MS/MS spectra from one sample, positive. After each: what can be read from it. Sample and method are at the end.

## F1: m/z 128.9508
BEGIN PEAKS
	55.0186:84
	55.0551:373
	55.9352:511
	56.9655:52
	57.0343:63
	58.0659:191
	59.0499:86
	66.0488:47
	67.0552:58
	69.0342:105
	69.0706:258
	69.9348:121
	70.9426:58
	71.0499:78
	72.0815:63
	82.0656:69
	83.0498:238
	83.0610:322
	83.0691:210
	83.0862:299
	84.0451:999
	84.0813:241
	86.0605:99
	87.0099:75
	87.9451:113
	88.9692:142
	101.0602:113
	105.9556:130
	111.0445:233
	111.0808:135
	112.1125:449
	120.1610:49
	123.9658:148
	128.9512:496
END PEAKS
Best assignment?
Formula: undetermined. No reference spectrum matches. Observed at 1.1 min.

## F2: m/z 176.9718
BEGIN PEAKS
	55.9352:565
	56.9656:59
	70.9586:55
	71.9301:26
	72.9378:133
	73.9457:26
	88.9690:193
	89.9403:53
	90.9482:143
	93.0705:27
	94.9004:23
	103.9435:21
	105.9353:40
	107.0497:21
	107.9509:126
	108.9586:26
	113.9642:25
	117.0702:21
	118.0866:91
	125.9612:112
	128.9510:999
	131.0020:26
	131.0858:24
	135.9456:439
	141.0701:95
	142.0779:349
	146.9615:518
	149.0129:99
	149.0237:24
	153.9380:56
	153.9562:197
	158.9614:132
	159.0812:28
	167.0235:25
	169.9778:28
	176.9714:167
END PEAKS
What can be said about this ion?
Reads as inorganic or metal-containing ion. Observed at 0.9 min.

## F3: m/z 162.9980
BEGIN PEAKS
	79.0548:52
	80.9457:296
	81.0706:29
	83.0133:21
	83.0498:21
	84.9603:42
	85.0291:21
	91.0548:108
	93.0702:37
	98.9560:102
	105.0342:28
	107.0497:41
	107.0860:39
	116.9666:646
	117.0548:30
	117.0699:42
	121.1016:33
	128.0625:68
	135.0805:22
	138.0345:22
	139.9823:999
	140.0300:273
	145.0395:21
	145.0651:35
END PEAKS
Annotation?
Reads as inorganic or metal-containing ion. This scan alone may not settle the call. Observed at 0.8 min.

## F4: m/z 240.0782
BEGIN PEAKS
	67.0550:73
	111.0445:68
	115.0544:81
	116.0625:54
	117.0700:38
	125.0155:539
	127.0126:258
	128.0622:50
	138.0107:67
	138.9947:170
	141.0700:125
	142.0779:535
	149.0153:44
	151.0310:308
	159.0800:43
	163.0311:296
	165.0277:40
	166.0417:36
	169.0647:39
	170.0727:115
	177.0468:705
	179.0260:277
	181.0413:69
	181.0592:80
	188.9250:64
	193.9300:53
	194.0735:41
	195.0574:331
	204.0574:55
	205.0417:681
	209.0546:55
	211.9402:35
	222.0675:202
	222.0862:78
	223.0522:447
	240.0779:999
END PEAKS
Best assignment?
Precursor loses NH3 to 223.0522, H2O + NH3 to 205.0417, CH3NO to 195.0574. Tentative formulas, best first: C12H15ClNO2+ 0.76. Top candidate: [M+H]+ of C12H14ClNO2. Assuming C12H15ClNO2+: fragment formulas: 223.0522 C12H12ClO2+, 205.0417 C12H10ClO+, 204.0574 C12H11ClN+, 195.0574 C11H12ClO+, 194.0735 C11H13ClN+, 181.0413 C10H10ClO+, 179.0260 C10H8ClO+, 177.0468 C11H10Cl+, 166.0417 C9H9ClN+, 163.0311 C10H8Cl+, 151.0310 C9H8Cl+, 149.0153 C9H6Cl+, 141.0700 C11H9+, 138.9947 C7H4ClO+, 138.0107 C7H5ClN+, 125.0155 C7H6Cl+, 117.0700 C9H9+, 115.0544 C9H7+, 111.0445 C6H7O2+, 67.0550 C5H7+. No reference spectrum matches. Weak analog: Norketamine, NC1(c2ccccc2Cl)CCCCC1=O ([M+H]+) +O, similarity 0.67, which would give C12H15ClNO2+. Observed at 1.2 min.

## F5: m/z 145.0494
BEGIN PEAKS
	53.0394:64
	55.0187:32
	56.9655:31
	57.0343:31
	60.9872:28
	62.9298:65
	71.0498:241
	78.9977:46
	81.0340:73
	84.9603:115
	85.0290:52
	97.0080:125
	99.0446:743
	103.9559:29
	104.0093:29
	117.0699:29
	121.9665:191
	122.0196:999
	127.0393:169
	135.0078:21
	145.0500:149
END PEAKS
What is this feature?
Composition C6H9O4+; not identified further. Much of the strong signal is not assigned to this ion. Observed at 1.0 min.

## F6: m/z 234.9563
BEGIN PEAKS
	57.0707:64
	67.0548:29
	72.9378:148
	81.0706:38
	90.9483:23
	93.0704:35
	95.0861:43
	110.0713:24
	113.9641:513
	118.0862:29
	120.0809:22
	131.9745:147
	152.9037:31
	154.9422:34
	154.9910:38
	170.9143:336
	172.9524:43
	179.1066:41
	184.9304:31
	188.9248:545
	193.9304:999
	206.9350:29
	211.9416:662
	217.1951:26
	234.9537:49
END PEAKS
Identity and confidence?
Reads as inorganic or metal-containing ion. Observed at 0.8 min.

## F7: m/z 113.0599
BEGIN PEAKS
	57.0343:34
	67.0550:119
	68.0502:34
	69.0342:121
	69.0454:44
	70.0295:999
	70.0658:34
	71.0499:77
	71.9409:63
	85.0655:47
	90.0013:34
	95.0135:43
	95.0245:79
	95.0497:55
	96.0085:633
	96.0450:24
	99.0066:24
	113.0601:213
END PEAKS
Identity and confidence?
C6H9O2+; most likely C6H8O2 as [M+H]+. No structure assigned. Observed at 1.1 min.

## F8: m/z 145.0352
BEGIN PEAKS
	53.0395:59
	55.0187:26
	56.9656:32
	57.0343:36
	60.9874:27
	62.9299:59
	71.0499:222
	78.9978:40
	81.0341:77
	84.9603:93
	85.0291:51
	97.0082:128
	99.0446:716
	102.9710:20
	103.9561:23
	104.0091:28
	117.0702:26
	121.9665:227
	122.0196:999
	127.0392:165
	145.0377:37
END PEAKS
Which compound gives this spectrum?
Formula: undetermined. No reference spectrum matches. Observed at 0.9 min.

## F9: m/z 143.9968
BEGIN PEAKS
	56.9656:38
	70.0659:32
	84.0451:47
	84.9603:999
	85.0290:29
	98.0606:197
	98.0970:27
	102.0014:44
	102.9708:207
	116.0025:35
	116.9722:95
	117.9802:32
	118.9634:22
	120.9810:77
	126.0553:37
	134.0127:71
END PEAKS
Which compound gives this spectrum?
Reads as inorganic or metal-containing ion. This scan alone may not settle the call. Observed at 1.1 min.

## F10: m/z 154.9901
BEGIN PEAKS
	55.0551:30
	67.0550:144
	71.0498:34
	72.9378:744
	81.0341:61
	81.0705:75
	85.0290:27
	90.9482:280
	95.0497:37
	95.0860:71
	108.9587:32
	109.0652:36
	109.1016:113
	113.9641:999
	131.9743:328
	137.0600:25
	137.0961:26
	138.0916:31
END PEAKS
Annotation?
Reads as inorganic or metal-containing ion. Observed at 0.8 min.

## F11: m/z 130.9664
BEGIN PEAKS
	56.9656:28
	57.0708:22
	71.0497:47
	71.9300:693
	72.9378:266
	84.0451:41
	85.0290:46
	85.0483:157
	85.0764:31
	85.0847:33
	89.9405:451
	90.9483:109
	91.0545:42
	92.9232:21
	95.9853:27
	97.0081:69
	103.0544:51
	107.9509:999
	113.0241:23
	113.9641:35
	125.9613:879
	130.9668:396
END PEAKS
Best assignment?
Reads as inorganic or metal-containing ion. Observed at 0.9 min.

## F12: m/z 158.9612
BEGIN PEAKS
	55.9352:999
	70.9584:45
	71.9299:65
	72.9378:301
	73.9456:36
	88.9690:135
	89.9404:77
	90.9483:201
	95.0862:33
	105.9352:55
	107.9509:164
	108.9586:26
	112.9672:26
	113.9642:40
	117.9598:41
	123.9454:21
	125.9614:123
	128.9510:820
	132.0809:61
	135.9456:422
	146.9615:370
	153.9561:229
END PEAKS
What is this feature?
Reads as inorganic or metal-containing ion. Observed at 1.1 min.

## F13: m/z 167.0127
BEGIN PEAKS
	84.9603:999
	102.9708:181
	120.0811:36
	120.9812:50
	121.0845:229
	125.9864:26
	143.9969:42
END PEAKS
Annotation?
Reads as inorganic or metal-containing ion. This scan alone may not settle the call. Observed at 0.8 min.

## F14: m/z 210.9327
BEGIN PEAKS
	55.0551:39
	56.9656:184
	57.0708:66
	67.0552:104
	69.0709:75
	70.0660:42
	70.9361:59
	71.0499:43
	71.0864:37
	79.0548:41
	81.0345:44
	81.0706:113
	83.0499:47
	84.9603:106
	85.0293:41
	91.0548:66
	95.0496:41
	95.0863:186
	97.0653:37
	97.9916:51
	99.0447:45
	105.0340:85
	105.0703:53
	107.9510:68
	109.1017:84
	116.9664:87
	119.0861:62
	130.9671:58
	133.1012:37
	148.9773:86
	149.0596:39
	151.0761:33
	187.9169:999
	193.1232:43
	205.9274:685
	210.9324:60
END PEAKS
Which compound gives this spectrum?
Reads as iron adduct ion (FeC7H2NO2Na+). This scan alone may not settle the call. Observed at 0.9 min.

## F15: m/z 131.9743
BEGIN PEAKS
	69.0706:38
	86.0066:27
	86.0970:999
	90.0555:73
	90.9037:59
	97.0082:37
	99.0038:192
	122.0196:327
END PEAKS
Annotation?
Formula: undetermined. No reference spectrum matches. Observed at 1.1 min.

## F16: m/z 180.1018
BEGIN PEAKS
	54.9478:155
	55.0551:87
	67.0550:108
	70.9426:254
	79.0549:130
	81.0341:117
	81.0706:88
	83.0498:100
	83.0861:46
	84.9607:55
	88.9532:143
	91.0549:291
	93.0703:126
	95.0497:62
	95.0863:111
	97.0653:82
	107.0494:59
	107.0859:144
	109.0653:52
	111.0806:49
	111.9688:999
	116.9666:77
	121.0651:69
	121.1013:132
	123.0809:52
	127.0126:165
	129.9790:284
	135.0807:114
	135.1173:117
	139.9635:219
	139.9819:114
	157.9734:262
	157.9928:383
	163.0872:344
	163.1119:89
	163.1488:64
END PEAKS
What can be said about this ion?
Composition C10H14NO2+; not identified further. This scan alone may not settle the call. Much of the strong signal is not assigned to this ion. Observed at 1.0 min.

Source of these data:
Organism or sample type: Mus musculus
Mass spectrometer: Q Exactive Plus
This injection: health: influenza; extract: methanol-water then dichloromethane-methanol; material: lung tissue; latitude and longitude as deposited: 35.19 N, 97.44 W; treatment: influenza A virus infection; method: C8 reverse phase, positive polarity, ddMS2, Q Exactive Plus
Dataset: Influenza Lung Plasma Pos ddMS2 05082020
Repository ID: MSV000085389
